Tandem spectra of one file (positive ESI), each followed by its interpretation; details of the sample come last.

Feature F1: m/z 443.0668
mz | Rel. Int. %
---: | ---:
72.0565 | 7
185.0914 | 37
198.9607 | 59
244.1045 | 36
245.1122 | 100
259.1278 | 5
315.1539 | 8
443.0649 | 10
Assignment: Tentative formulas, best first: C18H20ClN2O7S+ (87% of fragment height). Elutes at 2.8 min.

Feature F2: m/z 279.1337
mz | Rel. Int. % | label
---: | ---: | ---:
124.0751 | 3 | C7H10NO+
147.0911 | 41 | C9H11N2+
152.0696 | 2 | C8H10NO2+
197.0912 | 2 | C9H13N2O3+ (C5H6O lost)
207.1137 | 2 | 
216.1011 | 5 | C13H14NO2+ (CH5NO2 lost)
233.0799 | 2 | C13H13O4+ (CH6N2 lost)
233.1306 | 5 | 
234.1114 | 5 | C13H16NO3+ (CH3NO lost)
235.1451 | 2 | 
247.1073 | 4 | C13H15N2O3+ (CH4O lost)
251.1064 | 3 | 
251.1397 | 4 | 
261.0916 | 6 | 
261.1239 | 15 | 
261.1595 | 5 | 
262.1066 | 7 | C14H16NO4+ (NH3 lost)
279.1337 | 100 | C14H19N2O4+ precursor
Assignment: Likely formula C14H18N2O4 ([M+H]+, ion C14H19N2O4+). (p = 0.76). Elutes at 2.8 min.

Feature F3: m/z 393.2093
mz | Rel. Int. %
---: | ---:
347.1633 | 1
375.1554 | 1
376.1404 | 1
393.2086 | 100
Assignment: Tentative composition C16H34NaO9+. This ion alone may not settle the call. Elutes at 2.8 min.

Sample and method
Source given for the study: environmental samples
Mass spectrometer: LTQ Orbitrap Elite
Sample metadata: extract: PPL solid-phase extraction; setting: surf zone; method: LC-MS/MS positive mode, LTQ Orbitrap Elite; site: Border Field; latitude and longitude as deposited: 32.54 N, 117.13 W; material: seawater or river water
Data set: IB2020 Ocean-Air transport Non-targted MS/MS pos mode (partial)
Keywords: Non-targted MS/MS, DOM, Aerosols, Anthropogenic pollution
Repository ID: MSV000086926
